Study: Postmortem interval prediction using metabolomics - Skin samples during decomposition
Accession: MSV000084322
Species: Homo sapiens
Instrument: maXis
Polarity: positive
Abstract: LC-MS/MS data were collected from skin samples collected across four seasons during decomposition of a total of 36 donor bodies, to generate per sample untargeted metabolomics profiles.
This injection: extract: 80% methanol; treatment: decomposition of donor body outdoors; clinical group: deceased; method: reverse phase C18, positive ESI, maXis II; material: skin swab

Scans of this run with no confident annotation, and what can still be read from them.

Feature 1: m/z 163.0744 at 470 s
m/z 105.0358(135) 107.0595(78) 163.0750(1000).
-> The ion is C10H11O2+. A better scan would help confirm this.

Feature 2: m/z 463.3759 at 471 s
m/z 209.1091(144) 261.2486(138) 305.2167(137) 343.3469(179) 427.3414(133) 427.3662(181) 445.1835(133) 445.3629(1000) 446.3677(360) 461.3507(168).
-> Ion formula probably C29H51O4+. A better scan would help confirm this. Some main peaks are unassigned, so the spectrum may be mixed.

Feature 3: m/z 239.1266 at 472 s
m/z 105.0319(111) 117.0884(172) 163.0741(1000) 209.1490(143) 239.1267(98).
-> Likely formula C13H18O4 ([M+H]+, ion C13H19O4+). Class: Benzene and substituted derivatives. A better scan would help confirm this. (p = 0.89).
Peak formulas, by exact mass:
- 239.1267 precursor
- 163.0741 C10H11O2+ (loss of C3H8O2)
- 105.0319 C7H5O+

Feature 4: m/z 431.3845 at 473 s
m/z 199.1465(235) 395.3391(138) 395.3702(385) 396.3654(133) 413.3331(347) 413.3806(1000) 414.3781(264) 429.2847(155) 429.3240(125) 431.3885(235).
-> Ion formula probably C29H51O2+. A better scan would help confirm this. (p = 0.85).
Peak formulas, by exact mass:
- 431.3885 precursor
- 413.3806 C29H49O+ (loss of H2O)
- 395.3702 C29H47+ (loss of 2 H2O)
- 199.1465 C15H19+

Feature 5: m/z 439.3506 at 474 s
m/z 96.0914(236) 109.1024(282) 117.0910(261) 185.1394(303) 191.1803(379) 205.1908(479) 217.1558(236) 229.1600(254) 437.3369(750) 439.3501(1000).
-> Ranked ion formulas (unconfirmed): C25H47N2O4+ (68% of fragment height). Small ions: 109.1024 C8H13+.

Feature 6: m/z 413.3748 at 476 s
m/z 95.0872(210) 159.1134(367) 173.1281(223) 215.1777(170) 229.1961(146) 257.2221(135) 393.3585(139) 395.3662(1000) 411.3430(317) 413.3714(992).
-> Precursor loses H2O to 395.3662. Small ions: 95.0872 C7H11+.

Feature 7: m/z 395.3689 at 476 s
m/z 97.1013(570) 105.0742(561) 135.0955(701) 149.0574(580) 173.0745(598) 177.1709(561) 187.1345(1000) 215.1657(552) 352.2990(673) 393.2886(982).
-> Ion formula probably C29H47+. A better scan would help confirm this. Some main peaks are unassigned, so the spectrum may be mixed.

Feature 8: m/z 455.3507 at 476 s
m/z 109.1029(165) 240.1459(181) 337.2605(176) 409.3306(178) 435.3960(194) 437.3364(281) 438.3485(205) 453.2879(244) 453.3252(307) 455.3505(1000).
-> Ion formula probably C30H47O3+. A better scan would help confirm this. Some main peaks are unassigned, so the spectrum may be mixed.
